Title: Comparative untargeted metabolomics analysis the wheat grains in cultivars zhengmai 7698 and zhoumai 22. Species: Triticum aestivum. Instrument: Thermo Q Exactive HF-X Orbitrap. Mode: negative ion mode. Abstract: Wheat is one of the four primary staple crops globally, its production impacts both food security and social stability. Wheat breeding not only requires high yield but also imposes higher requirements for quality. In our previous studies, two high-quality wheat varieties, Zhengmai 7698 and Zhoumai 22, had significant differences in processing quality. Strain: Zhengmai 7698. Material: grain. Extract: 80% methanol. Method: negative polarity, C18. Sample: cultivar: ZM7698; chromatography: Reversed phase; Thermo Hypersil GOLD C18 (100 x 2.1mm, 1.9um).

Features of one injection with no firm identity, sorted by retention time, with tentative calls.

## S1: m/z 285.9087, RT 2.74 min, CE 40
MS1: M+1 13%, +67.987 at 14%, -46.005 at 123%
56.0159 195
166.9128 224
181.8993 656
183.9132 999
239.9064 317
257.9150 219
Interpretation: Reads as inorganic or metal-containing ion.

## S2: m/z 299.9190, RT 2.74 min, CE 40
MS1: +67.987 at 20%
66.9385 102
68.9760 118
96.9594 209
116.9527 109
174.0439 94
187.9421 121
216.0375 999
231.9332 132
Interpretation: Reads as inorganic or metal-containing ion.

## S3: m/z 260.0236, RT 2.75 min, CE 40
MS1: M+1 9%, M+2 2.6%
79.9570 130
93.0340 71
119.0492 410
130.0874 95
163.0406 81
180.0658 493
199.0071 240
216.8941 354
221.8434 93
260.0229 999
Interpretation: Tentatively tyrosine O-sulfate, NC(Cc1ccc(OS(=O)(=O)O)cc1)C(=O)O (C9H11NO6S, [M-H]-). Class: Carboxylic acids and derivatives. A better scan would help confirm this.
Annotated peaks: 93.0340: C6H5O-; 119.0492: C8H7O-; 180.0658: C9H10NO3-; 260.0229: C9H10NO6S- (precursor)
Ranked candidates for C9H11NO6S [M-H]-: tyrosine O-sulfate, NC(Cc1ccc(OS(=O)(=O)O)cc1)C(=O)O, p=0.58; not listed, p=0.42

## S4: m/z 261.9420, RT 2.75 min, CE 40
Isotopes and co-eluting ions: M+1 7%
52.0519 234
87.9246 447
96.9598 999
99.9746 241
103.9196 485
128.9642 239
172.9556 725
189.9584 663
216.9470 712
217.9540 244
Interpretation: Reads as inorganic or metal-containing ion.

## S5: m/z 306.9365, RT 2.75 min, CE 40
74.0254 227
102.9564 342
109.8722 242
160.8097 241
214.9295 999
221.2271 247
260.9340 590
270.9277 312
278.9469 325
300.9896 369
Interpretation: Reads as inorganic or metal-containing ion. The spectrum may be mixed.

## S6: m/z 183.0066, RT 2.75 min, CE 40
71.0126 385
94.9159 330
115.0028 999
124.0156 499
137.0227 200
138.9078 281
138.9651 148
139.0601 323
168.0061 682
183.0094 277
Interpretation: Not annotated. The spectrum may be mixed.

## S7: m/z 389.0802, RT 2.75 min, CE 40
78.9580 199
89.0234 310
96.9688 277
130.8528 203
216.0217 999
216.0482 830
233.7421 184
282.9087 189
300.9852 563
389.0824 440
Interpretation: Reads as inorganic or metal-containing ion. A better scan would help confirm this. The spectrum may be mixed.

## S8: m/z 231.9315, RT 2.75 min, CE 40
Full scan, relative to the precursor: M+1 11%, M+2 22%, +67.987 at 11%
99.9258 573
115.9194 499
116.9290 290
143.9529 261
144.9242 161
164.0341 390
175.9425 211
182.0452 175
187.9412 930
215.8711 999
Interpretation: Reads as inorganic or metal-containing ion.

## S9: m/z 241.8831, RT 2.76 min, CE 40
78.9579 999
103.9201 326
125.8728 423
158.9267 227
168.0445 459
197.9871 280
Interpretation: Reads as inorganic or metal-containing ion. The spectrum may be mixed.

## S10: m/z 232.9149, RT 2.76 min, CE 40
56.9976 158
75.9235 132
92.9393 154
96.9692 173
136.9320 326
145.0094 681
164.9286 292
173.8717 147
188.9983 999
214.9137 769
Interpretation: Reads as inorganic or metal-containing ion. A better scan would help confirm this. The spectrum may be mixed.

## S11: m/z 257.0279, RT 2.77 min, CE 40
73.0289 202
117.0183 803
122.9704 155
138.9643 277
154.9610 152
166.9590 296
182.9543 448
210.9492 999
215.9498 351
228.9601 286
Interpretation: Reads as inorganic or metal-containing ion. The spectrum may be mixed.

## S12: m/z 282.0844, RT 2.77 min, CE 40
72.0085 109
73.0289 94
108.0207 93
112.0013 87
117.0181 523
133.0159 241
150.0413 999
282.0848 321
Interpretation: Tentatively Guanosine, Nc1nc2c(ncn2C2OC(CO)C(O)C2O)c(=O)[nH]1 or a related isomer (C10H13N5O5, [M-H]-). Class: Purine nucleosides. The spectrum may be mixed.
Annotated peaks: 72.0085: C2H2NO2-; 73.0289: C3H5O2-; 117.0181: C4H5O4-; 150.0413: C5H4N5O-; 282.0848: C10H12N5O5- (precursor)
Ranked candidates for C10H13N5O5 [M-H]-: Guanosine, Nc1nc2c(ncn2C2OC(CO)C(O)C2O)c(=O)[nH]1, p=0.21; Crotonoside, Nc1nc(O)nc2c1ncn2C1OC(CO)C(O)C1O, p=0.03; not listed, p=0.76

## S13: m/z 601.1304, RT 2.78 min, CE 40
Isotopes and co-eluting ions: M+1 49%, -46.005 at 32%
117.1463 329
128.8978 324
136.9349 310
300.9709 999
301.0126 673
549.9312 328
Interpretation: Reads as inorganic or metal-containing ion.

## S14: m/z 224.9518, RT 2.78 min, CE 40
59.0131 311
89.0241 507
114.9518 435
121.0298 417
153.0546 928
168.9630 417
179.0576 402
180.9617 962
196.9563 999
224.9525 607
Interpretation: Precursor loses CO to 196.9563, CO2 to 180.9617. The spectrum may be mixed.

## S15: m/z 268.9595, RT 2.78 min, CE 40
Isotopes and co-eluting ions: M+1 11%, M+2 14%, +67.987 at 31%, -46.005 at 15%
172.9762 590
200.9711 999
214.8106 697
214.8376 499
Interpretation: Reads as inorganic or metal-containing ion.

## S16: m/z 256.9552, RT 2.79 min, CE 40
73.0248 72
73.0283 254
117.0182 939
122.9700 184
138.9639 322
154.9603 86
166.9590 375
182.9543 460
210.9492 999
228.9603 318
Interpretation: Reads as inorganic or metal-containing ion. The spectrum may be mixed.

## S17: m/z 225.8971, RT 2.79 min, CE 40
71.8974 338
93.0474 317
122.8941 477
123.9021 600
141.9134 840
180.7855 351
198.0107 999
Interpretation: Reads as inorganic or metal-containing ion. The spectrum may be mixed.

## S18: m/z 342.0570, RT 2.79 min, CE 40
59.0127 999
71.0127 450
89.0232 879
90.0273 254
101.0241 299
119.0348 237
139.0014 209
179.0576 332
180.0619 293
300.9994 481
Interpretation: Unassigned. The spectrum may be mixed.

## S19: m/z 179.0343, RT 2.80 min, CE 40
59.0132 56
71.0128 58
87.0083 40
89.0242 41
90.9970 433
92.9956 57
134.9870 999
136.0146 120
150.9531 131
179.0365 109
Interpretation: Not annotated. The spectrum may be mixed.

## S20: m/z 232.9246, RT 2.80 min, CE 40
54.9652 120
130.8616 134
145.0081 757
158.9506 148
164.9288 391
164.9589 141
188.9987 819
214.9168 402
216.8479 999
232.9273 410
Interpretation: Reads as inorganic or metal-containing ion. The spectrum may be mixed.

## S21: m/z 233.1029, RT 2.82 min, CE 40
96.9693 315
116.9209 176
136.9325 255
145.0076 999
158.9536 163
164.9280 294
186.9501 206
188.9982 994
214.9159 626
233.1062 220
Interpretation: Reads as inorganic or metal-containing ion. A better scan would help confirm this. The spectrum may be mixed.

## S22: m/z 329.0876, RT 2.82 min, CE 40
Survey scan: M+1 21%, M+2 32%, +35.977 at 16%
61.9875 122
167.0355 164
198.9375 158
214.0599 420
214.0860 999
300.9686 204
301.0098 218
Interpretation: Formula candidates: C13H12F3N4O3- (score 0.12, explains 65%).

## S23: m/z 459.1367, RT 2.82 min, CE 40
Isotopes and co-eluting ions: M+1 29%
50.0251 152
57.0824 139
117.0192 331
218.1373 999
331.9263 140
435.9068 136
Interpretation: Best ion formula, uncertain: C16H27O15-. A better scan would help confirm this. Much of the strong signal is not assigned to this ion.

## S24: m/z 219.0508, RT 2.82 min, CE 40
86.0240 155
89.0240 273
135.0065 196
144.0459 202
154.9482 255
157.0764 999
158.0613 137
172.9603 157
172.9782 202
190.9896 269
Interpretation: Best ion formula, uncertain: C8H11O7-. Another ion of the same compound would help confirm this. Much of the strong signal is not assigned to this ion. The spectrum may be mixed.

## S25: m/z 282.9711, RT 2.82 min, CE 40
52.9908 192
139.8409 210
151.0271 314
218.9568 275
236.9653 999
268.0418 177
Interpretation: Reads as inorganic or metal-containing ion. The spectrum may be mixed.

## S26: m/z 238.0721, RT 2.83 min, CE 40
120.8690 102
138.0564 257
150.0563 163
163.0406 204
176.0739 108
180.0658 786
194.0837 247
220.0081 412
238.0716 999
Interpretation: Tentatively O=C(CO)NC(Cc1ccc(O)cc1)C(=O)O (C11H13NO5, [M-H]-). The spectrum may be mixed.

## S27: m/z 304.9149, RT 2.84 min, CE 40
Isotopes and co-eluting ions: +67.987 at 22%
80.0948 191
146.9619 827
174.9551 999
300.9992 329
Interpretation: Reads as inorganic or metal-containing ion.

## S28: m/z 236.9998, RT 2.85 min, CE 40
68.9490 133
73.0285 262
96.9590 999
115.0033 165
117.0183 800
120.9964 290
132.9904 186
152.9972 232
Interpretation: Best ion formula, uncertain: C6H3F6O3-. The call may need more than this one scan. Much of the strong signal is not assigned to this ion. The spectrum may be mixed.

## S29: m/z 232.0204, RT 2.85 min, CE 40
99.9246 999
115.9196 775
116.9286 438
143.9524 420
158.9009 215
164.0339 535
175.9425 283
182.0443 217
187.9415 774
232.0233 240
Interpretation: Reads as inorganic or metal-containing ion. The spectrum may be mixed.

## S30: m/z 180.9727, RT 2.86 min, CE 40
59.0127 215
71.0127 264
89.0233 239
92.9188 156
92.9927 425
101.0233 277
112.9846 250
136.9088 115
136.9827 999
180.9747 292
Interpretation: Formula candidates: C4H6O4PS- (score 0.27, explains 48%). Precursor loses CO2 to 136.9827. The spectrum may be mixed.

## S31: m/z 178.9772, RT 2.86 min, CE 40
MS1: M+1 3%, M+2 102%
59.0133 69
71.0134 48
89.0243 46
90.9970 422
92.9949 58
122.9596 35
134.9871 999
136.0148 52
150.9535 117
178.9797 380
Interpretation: Precursor loses CO2 to 134.9871.

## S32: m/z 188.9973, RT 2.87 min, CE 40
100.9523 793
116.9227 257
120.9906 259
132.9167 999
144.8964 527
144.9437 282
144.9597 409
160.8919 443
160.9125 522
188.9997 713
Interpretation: Reads as inorganic or metal-containing ion. The spectrum may be mixed.

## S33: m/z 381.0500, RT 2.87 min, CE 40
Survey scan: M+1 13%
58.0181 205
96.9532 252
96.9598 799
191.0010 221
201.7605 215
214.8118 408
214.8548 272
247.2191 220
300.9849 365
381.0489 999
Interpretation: Reads as inorganic or metal-containing ion.

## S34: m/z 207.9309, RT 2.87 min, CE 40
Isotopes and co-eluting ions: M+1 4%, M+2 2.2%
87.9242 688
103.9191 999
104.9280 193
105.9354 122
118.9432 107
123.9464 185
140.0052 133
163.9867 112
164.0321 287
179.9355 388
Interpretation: Reads as inorganic or metal-containing ion.
